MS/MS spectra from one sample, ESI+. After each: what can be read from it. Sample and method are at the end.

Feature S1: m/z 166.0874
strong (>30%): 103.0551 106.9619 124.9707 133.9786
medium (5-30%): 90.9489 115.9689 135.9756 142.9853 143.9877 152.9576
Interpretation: Likely formula C9H11NO2 ([M+H]+, ion C9H12NO2+). Some main peaks are unassigned, so the spectrum may be mixed. Retention 73 s.

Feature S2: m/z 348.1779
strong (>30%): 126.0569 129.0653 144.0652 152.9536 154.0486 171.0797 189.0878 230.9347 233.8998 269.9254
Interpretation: Ion formula probably C14H26N3O7+. A better scan would help confirm this. Some main peaks are unassigned, so the spectrum may be mixed. Retention 76 s.

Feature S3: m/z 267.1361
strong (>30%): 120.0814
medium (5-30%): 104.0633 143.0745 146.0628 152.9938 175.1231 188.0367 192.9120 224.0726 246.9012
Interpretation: Ion formula probably C13H19N2O4+. A better scan would help confirm this. Some main peaks are unassigned, so the spectrum may be mixed. Retention 79 s.

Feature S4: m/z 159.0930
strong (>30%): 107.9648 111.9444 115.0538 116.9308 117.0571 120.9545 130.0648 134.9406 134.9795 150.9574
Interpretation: Ion formula probably C10H11N2+. Some main peaks are unassigned, so the spectrum may be mixed. Retention 85 s.

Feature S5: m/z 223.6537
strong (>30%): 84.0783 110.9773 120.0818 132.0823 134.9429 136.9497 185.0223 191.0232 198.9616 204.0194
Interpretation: No annotation. Retention 88 s.

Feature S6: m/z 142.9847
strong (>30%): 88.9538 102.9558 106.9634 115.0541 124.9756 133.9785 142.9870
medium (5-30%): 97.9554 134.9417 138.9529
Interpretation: Likely inorganic or metal-containing ion. Retention 92 s.

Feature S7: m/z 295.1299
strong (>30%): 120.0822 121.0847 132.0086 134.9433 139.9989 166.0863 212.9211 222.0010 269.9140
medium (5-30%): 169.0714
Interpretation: Ion formula C14H19N2O5+; adduct and structure open. A better scan would help confirm this. Some main peaks are unassigned, so the spectrum may be mixed. Retention 93 s.

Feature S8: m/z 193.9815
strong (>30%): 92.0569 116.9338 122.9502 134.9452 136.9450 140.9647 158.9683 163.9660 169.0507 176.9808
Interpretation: Likely inorganic or metal-containing ion. Retention 99 s.

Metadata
Sample origin: Homo sapiens
Instrument: maXis
Preparation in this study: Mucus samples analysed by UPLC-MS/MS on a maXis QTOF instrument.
Material: sinus mucus
Data set: CF sinusitis samples
MassIVE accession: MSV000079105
